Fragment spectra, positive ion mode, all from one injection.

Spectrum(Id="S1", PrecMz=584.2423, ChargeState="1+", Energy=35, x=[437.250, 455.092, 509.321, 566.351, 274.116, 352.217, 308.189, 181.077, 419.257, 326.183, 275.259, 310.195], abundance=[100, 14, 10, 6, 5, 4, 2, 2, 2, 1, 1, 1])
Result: Formula candidates: C30H38N3O7S+ (78% of fragment height). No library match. Retention 60.2 min.

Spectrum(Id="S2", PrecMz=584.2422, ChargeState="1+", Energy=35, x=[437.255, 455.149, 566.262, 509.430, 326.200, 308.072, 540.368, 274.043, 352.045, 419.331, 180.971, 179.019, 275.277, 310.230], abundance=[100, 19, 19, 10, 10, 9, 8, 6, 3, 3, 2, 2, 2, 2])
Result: Formula candidates: C30H38N3O7S+ (63% of fragment height). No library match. Retention 59.4 min.

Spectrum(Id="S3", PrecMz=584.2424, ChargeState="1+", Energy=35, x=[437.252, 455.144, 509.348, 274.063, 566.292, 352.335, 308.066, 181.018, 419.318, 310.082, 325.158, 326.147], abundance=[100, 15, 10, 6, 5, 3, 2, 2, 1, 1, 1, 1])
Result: Formula candidates: C30H38N3O7S+ (73% of fragment height). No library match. Retention 60.2 min.

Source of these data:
Listed for the study as a whole: Petroselinum crispum, blank sample
MS platform: LTQ-FT (Thermo Fisher Scientific)
Run details: cultivar: Paramount; treatment: cultivation shelf grown, 34S labeled; tissue: root
Dataset: LC-MS analysis of parsley
